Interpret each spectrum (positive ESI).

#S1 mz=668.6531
264.268   80 (C18H34N+); 265.252   25 (C18H33O+); 282.279   100 (C18H36NO+); 300.289   79 (C18H38NO2+); 311.294   28 (C20H39O2+); 312.297   14; 318.300   21 (C18H40NO3+); 368.388   33 (C24H50NO+); 632.632   18 (C42H82NO2+ (2 H2O lost)); 650.640   24 (C42H84NO3+ (H2O lost))
-> Tentatively the lipid Cer 42:0;O3 (C42H85NO4, [M+H]+). (p = 0.69). Retention 65.0 min.

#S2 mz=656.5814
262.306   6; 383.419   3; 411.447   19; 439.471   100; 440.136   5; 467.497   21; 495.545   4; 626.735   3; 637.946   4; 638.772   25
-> Composition C39H78NO6+; not identified further. This scan alone may not settle the call. (p = 0.98). Retention 64.7 min.

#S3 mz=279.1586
149.023   100 (C8H5O3+)
-> Ion C16H23O4+, likely [M+H]+ of C16H22O4; structure open. This scan alone may not settle the call. (p = 0.83). Retention 63.2 min.
Ranked candidates for C16H22O4 [M+H]+: Dibutyl phthalate, CCCCOC(=O)c1ccccc1C(=O)OCCCC, p=0.30; Diisobutyl phthalate, CC(C)COC(=O)c1ccccc1C(=O)OCC(C)C, p=0.06; MEHP, CCCCC(CC)COC(=O)c1ccccc1C(=O)O, p=0.04; not listed, p=0.60

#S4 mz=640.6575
296.331   21 (C20H42N+); 338.378   38 (C23H48N+); 352.393   41 (C24H50N+); 384.383   100 (C24H50NO2+); 394.440   28 (C27H56N+); 398.399   34 (C25H52NO2+); 408.456   36 (C28H58N+); 440.446   80 (C28H58NO2+); 454.461   60 (C29H60NO2+); 468.477   16 (C30H62NO2+)
-> Ion formula probably C41H86NO3+. (p = 0.82). Retention 64.8 min.

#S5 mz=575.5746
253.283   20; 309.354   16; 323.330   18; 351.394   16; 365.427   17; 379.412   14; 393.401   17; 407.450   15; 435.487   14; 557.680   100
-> Composition C39H75O2+; not identified further. This ion alone may not settle the call. Much of the strong signal is not assigned to this ion. Retention 64.5 min.

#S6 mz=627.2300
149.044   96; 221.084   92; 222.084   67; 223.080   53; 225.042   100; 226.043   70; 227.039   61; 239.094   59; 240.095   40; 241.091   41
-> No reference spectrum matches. No formula scored well. Retention 62.2 min.

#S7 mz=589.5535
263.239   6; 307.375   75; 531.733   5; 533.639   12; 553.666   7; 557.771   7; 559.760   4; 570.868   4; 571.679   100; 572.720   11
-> Composition C39H73O3+; not identified further. This scan alone may not settle the call. Much of the strong signal is not assigned to this ion. Retention 61.9 min.

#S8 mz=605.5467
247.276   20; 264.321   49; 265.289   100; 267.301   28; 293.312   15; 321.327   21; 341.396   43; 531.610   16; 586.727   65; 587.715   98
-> Composition C39H73O4+; not identified further. This scan alone may not settle the call. Retention 64.0 min.

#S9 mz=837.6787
146.981   17 (C2H5NaO4P+); 184.073   28; 615.625   3; 633.639   2; 654.614   13; 655.618   100; 778.604   3; 779.611   43; 837.691   2
-> Composition C47H95N2NaO6P+; not identified further. (p = 0.96). Retention 64.9 min.

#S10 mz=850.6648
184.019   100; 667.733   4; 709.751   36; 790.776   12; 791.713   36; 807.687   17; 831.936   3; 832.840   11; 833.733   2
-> Ion formula probably C50H93NO7P+. This scan alone may not settle the call. Much of the strong signal is not assigned to this ion. Retention 64.5 min.

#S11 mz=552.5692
95.085   26 (C7H11+); 109.101   17 (C8H13+); 253.252   32 (C17H33O+); 267.268   34 (C18H35O+); 268.299   94 (C18H38N+); 286.310   26 (C18H40NO+); 296.330   100 (C20H42N+); 496.267   27; 534.551   66; 534.620   22
-> Ion C36H74NO2+, likely [M+H]+ of C36H73NO2; structure open. (p = 0.74). Retention 63.0 min.
Ranked candidates for C36H73NO2 [M+H]+: N-(1-hydroxyoctadecan-2-yl)octadecanamide, CCCCCCCCCCCCCCCCCC(=O)NC(CO)CCCCCCCCCCCCCCCC, p=0.06; N-hydroxy-N-octadecyloctadecanamide, CCCCCCCCCCCCCCCCCCN(O)C(=O)CCCCCCCCCCCCCCCCC, p=0.05; not listed, p=0.89

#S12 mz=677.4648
383.140   5 (C22H24O4P+); 439.203   16 (C26H32O4P+); 495.265   2; 509.280   25 (C31H42O4P+); 565.343   100 (C35H50O4P+); 621.406   19 (C39H58O4P+ (C4H8 lost))
-> Ion formula probably C43H66O4P+. (p = 0.52). Retention 62.3 min.

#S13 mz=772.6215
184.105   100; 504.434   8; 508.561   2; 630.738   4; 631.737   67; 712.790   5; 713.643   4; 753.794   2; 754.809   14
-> Ion formula probably C44H87NO7P+. This scan alone may not settle the call. Much of the strong signal is not assigned to this ion. Retention 62.0 min.

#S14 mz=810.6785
184.036   18; 625.736   3; 627.587   12 (C39H79O5+); 669.730   4; 751.028   10; 751.676   100 (C47H91O6+ (CHNO2 lost)); 752.634   3; 792.777   5
-> Ion formula probably C48H92NO8+. (p = 0.62). Retention 62.9 min.

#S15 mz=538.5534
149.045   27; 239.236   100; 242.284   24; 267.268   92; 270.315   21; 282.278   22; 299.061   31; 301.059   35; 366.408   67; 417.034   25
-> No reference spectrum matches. No formula scored well. Retention 62.4 min.

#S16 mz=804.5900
184.085   5; 385.333   28; 392.361   3; 420.364   100 (C30H46N+); 421.097   4; 624.730   3; 761.667   5; 786.707   19
-> Composition C47H83NO7P+; not identified further. Class: Glycerophospholipids. This scan alone may not settle the call. (p = 0.96). Retention 61.6 min.

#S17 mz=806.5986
184.026   5; 361.290   8 (C27H37+); 387.337   32; 392.322   71; 415.383   31; 420.373   100; 421.335   4; 446.406   56; 665.764   24; 788.714   40
-> Ion formula probably C47H85NO7P+. This scan alone may not settle the call. (p = 0.59). Retention 62.3 min.

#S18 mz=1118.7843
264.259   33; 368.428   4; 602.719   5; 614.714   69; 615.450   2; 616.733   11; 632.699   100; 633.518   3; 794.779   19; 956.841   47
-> Composition C60H112NO17+; not identified further. This scan alone may not settle the call. Much of the strong signal is not assigned to this ion. Retention 62.3 min.

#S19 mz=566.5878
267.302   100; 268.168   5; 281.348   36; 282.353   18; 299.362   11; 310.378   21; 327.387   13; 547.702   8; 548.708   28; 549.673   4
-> Ion formula probably C37H76NO2+. This scan alone may not settle the call. Retention 62.1 min.

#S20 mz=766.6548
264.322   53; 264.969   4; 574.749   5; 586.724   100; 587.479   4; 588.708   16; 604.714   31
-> Composition C46H88NO7+; not identified further. This scan alone may not settle the call. Much of the strong signal is not assigned to this ion. Retention 62.0 min.

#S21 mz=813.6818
184.077   100; 185.011   15 (C6H6N2O3P+); 796.809   27
-> Probably SM 42:2;O2, C47H93N2O6P, as [M+H]+. (p = 0.89). Retention 62.8 min.

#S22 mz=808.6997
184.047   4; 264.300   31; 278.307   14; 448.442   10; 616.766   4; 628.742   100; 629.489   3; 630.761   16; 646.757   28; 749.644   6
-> Ion formula probably C49H94NO7+. This scan alone may not settle the call. Much of the strong signal is not assigned to this ion. Retention 64.9 min.

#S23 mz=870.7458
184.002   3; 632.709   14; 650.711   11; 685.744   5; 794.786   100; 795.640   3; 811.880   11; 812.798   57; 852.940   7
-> Ion formula probably C51H100NO9+. This scan alone may not settle the call. Much of the strong signal is not assigned to this ion. Retention 64.1 min.

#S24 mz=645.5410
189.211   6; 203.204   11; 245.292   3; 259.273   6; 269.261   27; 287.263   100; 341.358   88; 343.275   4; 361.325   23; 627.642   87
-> Composition C41H73O5+; not identified further. This scan alone may not settle the call. Much of the strong signal is not assigned to this ion. Retention 62.4 min.

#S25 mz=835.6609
146.981   12 (C2H5NaO4P+); 184.073   15; 612.606   2; 652.598   100; 776.591   32 (C44H84NNaO6P+ (C3H9N lost))
-> Ion C47H93N2NaO6P+, likely [M+Na]+ of C47H93N2O6P; structure open. Class: Sphingolipids. This scan alone may not settle the call. (p = 0.81). Retention 63.0 min.

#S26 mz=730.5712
95.085   13 (C7H11+); 97.101   9 (C7H13+); 109.101   9 (C8H13+); 121.101   10 (C9H13+); 135.116   10 (C10H15+); 149.132   5 (C11H17+); 184.073   19 (C5H15NO4P+); 294.315   26 (C20H40N+); 339.289   100 (C21H39O3+); 392.291   14
-> Composition C41H81NO7P+; not identified further. Class: Glycerophospholipids. This scan alone may not settle the call. (p = 0.94). Retention 62.6 min.

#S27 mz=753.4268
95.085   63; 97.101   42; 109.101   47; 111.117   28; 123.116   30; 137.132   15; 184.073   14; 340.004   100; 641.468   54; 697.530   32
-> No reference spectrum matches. No formula scored well. Low-mass fragments fit 137.132 C10H17+, 123.116 C9H15+, 111.117 C8H15+, 109.101 C8H13+, 97.101 C7H13+, 95.085 C7H11+. Retention 64.4 min.

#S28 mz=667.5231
116.107   4; 327.229   6; 341.304   22 (C21H41O3+); 353.397   8; 361.273   4; 383.255   10 (C23H36NaO3+); 555.394   12; 611.458   8; 648.728   5; 667.526   100 (precursor)
-> Ion C41H72NaO5+, likely [M+Na]+ of C41H72O5; structure open. (p = 0.97). Retention 62.5 min.

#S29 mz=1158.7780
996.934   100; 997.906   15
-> Ion formula probably C60H113NNaO18+. This scan alone may not settle the call. Retention 62.3 min.

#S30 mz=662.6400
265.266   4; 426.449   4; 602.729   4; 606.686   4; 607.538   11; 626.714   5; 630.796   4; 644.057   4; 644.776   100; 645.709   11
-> Composition C43H84NO3+; not identified further. This scan alone may not settle the call. Retention 65.1 min.

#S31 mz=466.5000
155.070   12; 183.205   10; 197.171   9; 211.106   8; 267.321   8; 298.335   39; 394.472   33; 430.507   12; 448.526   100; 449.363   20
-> Ion formula probably C31H64NO+. This scan alone may not settle the call. Retention 63.3 min.

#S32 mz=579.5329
95.085   57 (C7H11+); 97.101   25 (C7H13+); 109.101   40 (C8H13+); 111.117   11 (C8H15+); 123.117   24 (C9H15+); 137.132   12 (C10H17+); 151.148   4 (C11H19+); 239.236   17 (C16H31O+); 267.268   10 (C18H35O+); 579.533   100 (precursor)
-> Ion formula probably C37H71O4+. Retention 63.8 min.

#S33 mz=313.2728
95.085   58 (C7H11+); 97.101   18 (C7H13+); 103.075   11 (C5H11O2+); 109.101   36 (C8H13+); 117.091   5 (C6H13O2+); 123.117   16 (C9H15+); 137.132   6 (C10H17+); 239.236   6 (C16H31O+ (C3H6O2 lost)); 257.247   26 (C16H33O2+ (C3H4O lost)); 313.273   100 (precursor)
-> Probably MG 16:0, C19H38O4, as [M+H-H2O]+. (p = 0.73). Retention 63.8 min.

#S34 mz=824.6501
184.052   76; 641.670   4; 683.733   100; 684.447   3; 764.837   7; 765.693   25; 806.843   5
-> Ion formula probably C48H91NO7P+. This scan alone may not settle the call. Much of the strong signal is not assigned to this ion. Retention 62.9 min.

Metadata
Species: Homo sapiens
Mass spectrometer: LTQ Orbitrap Velos
Sample metadata: treatment: icMERS-CoV infection; material: primary lung fibroblasts; method: lipidomics LC-MS/MS, HSST3 column, positive mode; time: 36 h
Project: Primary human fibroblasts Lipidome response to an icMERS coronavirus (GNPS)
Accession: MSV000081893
